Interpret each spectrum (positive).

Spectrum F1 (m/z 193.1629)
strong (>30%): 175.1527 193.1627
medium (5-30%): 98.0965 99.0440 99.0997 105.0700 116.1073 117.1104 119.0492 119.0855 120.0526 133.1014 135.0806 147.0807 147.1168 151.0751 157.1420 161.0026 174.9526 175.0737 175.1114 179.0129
The ion is C9H22NO3+. The selected precursor is its M+1 isotope peak. tR 0.9 min.

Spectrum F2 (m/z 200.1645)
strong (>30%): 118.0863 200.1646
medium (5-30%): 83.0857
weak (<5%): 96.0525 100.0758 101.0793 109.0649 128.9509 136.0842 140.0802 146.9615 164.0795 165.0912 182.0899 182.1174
C11H22NO2+; most likely C11H21NO2 as [M+H]+. No structure assigned. (p = 0.86). tR 1.6 min.
Annotated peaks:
- m/z 200.1646 C11H22NO2+ precursor
- m/z 118.0863 C5H12NO2+ (loss of C6H10)
- m/z 100.0758 C5H10NO+ (loss of C6H12O)
- m/z 83.0857 C6H11+ (loss of C5H11NO2)

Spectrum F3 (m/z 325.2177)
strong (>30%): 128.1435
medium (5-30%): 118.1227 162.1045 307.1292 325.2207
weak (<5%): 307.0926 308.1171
Small ions: 118.1227 C6H16NO+. No confident formula. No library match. tR 0.7 min.

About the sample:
Source given for the study: environmental samples
Acquired on: Q Exactive
Study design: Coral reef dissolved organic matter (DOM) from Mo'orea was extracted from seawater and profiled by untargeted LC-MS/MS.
Setting: coral reef, Mo'orea
Method: Q Exactive LC-MS/MS, PPL extract
Material: seawater DOM (PPL extract)
Dataset: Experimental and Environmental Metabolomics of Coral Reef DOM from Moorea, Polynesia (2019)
